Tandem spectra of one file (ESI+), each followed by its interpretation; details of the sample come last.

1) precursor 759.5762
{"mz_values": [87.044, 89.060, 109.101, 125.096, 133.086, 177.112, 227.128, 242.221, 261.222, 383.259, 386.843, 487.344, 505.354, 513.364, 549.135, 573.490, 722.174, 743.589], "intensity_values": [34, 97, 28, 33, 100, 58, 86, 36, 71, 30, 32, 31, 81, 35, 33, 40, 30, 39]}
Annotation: Small ions: 125.096 C8H13O+, 109.101 C8H13+, 89.060 C4H9O2+, 87.044 C4H7O2+. No confident formula. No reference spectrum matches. Observed at 6.1 min. Energy setting: 35.

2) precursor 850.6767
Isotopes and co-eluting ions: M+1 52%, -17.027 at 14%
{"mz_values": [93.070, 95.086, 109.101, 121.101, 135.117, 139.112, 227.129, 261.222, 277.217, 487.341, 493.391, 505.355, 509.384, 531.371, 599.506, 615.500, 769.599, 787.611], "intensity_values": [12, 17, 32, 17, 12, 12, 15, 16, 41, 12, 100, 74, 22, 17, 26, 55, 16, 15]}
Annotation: Tentative composition C50H92NO9+. (p = 0.66). Observed at 6.2 min. Energy setting: 35.
Peak assignments: 93.070: C7H9+ | 95.086: C7H11+ | 109.101: C8H13+ | 121.101: C9H13+ | 135.117: C10H15+ | 139.112: C9H15O+ | 227.129: C12H19O4+ | 261.222: C18H29O+ | 277.217: C18H29O2+ | 493.391: C30H53O5+ | 505.355: C30H49O6+ | 509.384: C30H53O6+ | 599.506: C39H67O4+ | 615.500: C39H67O5+ | 769.599: C48H81O7+ (C2H11NO2 lost) | 787.611: C48H83O8+ (C2H9NO lost)

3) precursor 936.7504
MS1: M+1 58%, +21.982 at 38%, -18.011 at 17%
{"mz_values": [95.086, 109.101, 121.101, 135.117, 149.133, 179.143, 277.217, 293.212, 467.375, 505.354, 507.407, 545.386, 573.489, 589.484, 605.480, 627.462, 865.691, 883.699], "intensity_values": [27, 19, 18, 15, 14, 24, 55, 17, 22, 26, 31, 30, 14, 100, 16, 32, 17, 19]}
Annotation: Small ions: 149.133 C11H17+, 135.117 C10H15+, 121.101 C9H13+, 109.101 C8H13+, 95.086 C7H11+. No confident formula. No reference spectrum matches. Observed at 6.2 min. Energy setting: 35.

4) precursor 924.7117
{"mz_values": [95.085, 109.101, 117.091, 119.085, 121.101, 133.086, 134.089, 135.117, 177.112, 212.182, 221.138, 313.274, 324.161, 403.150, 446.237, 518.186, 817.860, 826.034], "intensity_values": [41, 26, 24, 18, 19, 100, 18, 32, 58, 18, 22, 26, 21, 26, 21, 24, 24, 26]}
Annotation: Small ions: 135.117 C10H15+, 121.101 C9H13+, 119.085 C9H11+, 117.091 C6H13O2+, 109.101 C8H13+, 95.085 C7H11+. No confident formula. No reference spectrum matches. The spectrum may be mixed. Observed at 6.0 min. Energy setting: 35.

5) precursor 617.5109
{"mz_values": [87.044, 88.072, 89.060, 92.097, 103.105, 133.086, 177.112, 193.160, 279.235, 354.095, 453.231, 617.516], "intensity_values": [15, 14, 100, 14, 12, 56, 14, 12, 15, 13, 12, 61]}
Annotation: Small ions: 89.060 C4H9O2+, 87.044 C4H7O2+. Formula candidates: C34H69N2O7+, score 0.21. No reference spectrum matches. Observed at 6.2 min. Energy setting: 35.

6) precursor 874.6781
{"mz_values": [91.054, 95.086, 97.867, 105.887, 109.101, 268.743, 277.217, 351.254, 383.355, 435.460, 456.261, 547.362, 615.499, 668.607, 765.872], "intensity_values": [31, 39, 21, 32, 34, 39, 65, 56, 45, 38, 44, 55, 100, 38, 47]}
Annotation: Small ions: 109.101 C8H13+, 95.086 C7H11+, 91.054 C7H7+. No confident formula. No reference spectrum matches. Observed at 6.5 min. Energy setting: 35.

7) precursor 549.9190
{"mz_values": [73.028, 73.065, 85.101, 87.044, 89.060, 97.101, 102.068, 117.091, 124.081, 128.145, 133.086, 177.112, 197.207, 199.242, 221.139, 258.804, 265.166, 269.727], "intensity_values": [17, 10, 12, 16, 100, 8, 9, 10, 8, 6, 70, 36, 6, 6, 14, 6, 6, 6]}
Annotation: Small ions: 117.091 C6H13O2+, 97.101 C7H13+, 89.060 C4H9O2+, 87.044 C4H7O2+, 85.101 C6H13+, 73.065 C4H9O+, 73.028 C3H5O2+. No confident formula. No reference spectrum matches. The spectrum may be mixed. Observed at 6.0 min. Energy setting: 35.

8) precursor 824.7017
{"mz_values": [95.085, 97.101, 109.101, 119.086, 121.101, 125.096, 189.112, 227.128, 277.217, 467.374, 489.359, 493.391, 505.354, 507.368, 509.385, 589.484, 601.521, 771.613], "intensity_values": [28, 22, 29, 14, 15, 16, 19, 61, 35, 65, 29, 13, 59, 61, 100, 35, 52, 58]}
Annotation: Tentative composition C49H94NO8+. Observed at 6.2 min. Energy setting: 35.
Peak assignments: 95.085: C7H11+ | 97.101: C7H13+ | 109.101: C8H13+ | 119.086: C9H11+ | 121.101: C9H13+ | 125.096: C8H13O+ | 189.112: C9H17O4+ | 227.128: C12H19O4+ | 277.217: C18H29O2+ | 467.374: C28H51O5+ | 493.391: C30H53O5+ | 509.385: C30H53O6+

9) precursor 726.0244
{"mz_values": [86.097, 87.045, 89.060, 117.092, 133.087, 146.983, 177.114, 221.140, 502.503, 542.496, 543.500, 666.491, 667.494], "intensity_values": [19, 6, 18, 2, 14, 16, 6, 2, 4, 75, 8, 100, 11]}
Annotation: Small ions: 89.060 C4H9O2+, 87.045 C4H7O2+, 86.097 C5H12N+. No confident formula. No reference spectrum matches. The spectrum may be mixed. Observed at 6.5 min. Energy setting: 35.

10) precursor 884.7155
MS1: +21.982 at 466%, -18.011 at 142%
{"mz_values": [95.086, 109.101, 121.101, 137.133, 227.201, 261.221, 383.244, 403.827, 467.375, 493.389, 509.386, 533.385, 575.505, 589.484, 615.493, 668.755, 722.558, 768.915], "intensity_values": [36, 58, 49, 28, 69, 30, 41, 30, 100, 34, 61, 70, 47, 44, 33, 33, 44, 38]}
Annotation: Small ions: 137.133 C10H17+, 121.101 C9H13+, 109.101 C8H13+, 95.086 C7H11+. No confident formula. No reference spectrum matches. Observed at 6.5 min. Energy setting: 35.

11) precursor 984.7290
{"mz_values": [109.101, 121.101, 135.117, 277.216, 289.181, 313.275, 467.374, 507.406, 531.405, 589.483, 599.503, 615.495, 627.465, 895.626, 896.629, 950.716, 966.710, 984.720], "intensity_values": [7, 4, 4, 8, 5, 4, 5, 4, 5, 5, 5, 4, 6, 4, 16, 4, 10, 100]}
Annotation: Small ions: 135.117 C10H15+, 121.101 C9H13+, 109.101 C8H13+. No confident formula. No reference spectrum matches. The spectrum may be mixed. Observed at 6.5 min. Energy setting: 35.

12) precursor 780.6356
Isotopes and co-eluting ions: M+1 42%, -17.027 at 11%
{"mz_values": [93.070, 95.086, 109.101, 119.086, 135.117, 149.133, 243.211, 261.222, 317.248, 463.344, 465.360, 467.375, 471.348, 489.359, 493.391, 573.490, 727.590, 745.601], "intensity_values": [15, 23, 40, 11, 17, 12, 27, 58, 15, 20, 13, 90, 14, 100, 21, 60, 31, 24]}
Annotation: Tentative composition C46H86NO8+. A better scan would help confirm this. (p = 0.78). Observed at 6.3 min. Energy setting: 35.
Peak assignments: 93.070: C7H9+ | 95.086: C7H11+ | 109.101: C8H13+ | 119.086: C9H11+ | 135.117: C10H15+ | 149.133: C11H17+ | 243.211: C18H27+ | 261.222: C18H29O+ | 317.248: C21H33O2+ | 463.344: C28H47O5+ | 465.360: C28H49O5+ | 467.375: C28H51O5+ | 493.391: C30H53O5+ | 573.490: C37H65O4+ | 727.590: C46H79O6+ (2 H2O + NH3 lost) | 745.601: C46H81O7+ (H2O + NH3 lost)

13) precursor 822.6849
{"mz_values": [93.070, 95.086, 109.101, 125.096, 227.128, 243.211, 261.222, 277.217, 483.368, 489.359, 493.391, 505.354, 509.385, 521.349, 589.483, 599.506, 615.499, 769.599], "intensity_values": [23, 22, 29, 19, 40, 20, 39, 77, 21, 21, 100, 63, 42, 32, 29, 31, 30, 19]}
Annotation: Small ions: 125.096 C8H13O+, 109.101 C8H13+, 95.086 C7H11+, 93.070 C7H9+. No confident formula. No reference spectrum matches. The spectrum may be mixed. Observed at 6.2 min. Energy setting: 35.

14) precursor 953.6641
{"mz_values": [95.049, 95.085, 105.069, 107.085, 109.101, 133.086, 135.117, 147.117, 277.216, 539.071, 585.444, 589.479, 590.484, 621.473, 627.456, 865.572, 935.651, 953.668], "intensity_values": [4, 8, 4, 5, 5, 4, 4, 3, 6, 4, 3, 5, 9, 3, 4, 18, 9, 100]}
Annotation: Neutral losses: H2O to 935.651. Small ions: 147.117 C11H15+, 135.117 C10H15+, 109.101 C8H13+, 107.085 C8H11+, 105.069 C8H9+, 95.085 C7H11+, 95.049 C6H7O+. No confident formula. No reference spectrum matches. Observed at 6.1 min. Energy setting: 35.

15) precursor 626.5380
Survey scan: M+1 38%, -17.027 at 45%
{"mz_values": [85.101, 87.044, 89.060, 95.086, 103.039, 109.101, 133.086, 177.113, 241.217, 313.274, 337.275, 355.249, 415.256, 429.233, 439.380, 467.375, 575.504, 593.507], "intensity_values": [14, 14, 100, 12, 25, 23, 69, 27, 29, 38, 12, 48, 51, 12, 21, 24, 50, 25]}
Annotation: Tentative composition C37H72NO6+. (p = 0.65). Observed at 6.4 min. Energy setting: 35.
Peak assignments: 85.101: C6H13+ | 87.044: C4H7O2+ | 95.086: C7H11+ | 103.039: C4H7O3+ | 109.101: C8H13+ | 241.217: C15H29O2+ | 313.274: C19H37O3+ | 337.275: C21H37O3+ | 355.249: C20H35O5+ | 439.380: C27H51O4+ (C10H21NO2 lost) | 467.375: C28H51O5+ (C9H21NO lost)

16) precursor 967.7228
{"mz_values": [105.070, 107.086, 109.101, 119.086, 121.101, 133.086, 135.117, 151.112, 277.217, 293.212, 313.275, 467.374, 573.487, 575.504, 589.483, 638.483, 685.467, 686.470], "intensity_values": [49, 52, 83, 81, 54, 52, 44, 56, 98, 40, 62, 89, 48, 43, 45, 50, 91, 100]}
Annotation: Small ions: 151.112 C10H15O+, 135.117 C10H15+, 121.101 C9H13+, 119.086 C9H11+, 109.101 C8H13+, 107.086 C8H11+, 105.070 C8H9+. No confident formula. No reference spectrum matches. The spectrum may be mixed. Observed at 6.3 min. Energy setting: 35.

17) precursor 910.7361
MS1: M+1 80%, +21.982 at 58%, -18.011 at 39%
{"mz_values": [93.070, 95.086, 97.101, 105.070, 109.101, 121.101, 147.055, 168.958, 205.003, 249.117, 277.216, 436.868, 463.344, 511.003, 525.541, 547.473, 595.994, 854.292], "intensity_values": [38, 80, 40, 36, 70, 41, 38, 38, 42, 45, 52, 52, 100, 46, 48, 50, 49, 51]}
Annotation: Small ions: 121.101 C9H13+, 109.101 C8H13+, 105.070 C8H9+, 97.101 C7H13+, 95.086 C7H11+, 93.070 C7H9+. No confident formula. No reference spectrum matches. Observed at 6.1 min. Energy setting: 35.

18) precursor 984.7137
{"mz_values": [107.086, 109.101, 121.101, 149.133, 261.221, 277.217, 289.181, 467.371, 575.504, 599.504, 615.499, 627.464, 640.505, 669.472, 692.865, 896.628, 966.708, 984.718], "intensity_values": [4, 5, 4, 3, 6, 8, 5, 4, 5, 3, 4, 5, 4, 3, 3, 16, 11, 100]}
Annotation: Small ions: 149.133 C11H17+, 121.101 C9H13+, 109.101 C8H13+, 107.086 C8H11+. No confident formula. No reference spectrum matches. Observed at 6.5 min. Energy setting: 35.

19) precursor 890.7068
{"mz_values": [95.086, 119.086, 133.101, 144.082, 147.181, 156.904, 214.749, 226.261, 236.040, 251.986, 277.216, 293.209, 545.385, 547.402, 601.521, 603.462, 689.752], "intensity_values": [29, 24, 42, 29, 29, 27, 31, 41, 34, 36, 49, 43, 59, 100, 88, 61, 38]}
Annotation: Small ions: 119.086 C9H11+, 95.086 C7H11+. No confident formula. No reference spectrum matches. Observed at 6.1 min. Energy setting: 35.

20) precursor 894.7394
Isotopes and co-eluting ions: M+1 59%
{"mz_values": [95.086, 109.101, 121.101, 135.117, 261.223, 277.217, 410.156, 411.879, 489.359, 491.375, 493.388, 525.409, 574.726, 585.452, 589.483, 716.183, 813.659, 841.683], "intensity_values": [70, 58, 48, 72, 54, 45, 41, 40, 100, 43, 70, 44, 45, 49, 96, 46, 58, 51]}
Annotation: Small ions: 135.117 C10H15+, 121.101 C9H13+, 109.101 C8H13+, 95.086 C7H11+. No confident formula. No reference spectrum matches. Observed at 6.3 min. Energy setting: 35.

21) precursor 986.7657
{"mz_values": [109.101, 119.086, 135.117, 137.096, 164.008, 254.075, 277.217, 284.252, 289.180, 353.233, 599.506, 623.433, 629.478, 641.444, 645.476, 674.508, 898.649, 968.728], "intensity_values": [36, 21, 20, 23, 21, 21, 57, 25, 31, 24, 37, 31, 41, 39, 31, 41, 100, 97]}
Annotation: Small ions: 137.096 C9H13O+, 135.117 C10H15+, 119.086 C9H11+, 109.101 C8H13+. No confident formula. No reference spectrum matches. The spectrum may be mixed. Observed at 6.2 min. Energy setting: 35.

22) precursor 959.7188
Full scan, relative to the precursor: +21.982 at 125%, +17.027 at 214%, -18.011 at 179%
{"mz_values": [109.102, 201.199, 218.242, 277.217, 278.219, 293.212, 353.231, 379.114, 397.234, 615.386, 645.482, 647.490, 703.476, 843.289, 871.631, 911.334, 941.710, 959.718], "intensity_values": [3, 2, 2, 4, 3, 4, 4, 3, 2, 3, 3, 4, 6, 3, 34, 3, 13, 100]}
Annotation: Tentative composition C55H100NaO11+. (p = 0.50). Observed at 6.1 min. Energy setting: 35.
Peak assignments: 109.102: C8H13+ | 277.217: C18H29O2+ | 293.212: C18H29O3+ | 353.231: C18H34NaO5+ | 397.234: C23H34NaO4+ | 615.386: C34H56NaO8+ | 647.490: C39H67O7+ | 703.476: C39H68NaO9+ | 871.631: C50H88NaO10+ (C5H12O lost) | 941.710: C55H98NaO10+ (H2O lost) | 959.718: C55H100NaO11+ (precursor)

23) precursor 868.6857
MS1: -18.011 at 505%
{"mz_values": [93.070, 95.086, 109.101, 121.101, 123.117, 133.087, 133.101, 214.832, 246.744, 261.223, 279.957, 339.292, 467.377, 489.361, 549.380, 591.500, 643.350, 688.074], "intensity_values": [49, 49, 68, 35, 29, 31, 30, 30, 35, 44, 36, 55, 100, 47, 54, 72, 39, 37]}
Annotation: Small ions: 123.117 C9H15+, 121.101 C9H13+, 109.101 C8H13+, 95.086 C7H11+, 93.070 C7H9+. No confident formula. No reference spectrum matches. Observed at 6.5 min. Energy setting: 35.

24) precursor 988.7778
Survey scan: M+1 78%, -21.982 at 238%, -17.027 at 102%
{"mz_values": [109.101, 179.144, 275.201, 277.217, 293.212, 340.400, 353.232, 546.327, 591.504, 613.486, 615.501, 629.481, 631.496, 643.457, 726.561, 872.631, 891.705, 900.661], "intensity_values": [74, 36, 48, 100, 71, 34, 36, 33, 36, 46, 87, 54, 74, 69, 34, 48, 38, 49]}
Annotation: Small ions: 109.101 C8H13+. No confident formula. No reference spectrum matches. Observed at 6.4 min. Energy setting: 35.

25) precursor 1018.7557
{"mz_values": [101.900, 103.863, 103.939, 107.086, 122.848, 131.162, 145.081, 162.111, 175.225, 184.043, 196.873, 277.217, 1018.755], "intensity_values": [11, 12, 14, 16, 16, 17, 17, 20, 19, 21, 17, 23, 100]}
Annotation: Tentative composition C59H104NO12+. A better scan would help confirm this. Observed at 6.3 min. Energy setting: 35.

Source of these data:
Species: Homo sapiens
Instrument: Obitrap ID-X Tribrid
Run details: material: tibial bone; clinical group: deceased body donor; method: reversed-phase C18, positive ESI, lipidomics; time: 2-10 days (fresh, pre-placement); decomposition stage: Fresh
Data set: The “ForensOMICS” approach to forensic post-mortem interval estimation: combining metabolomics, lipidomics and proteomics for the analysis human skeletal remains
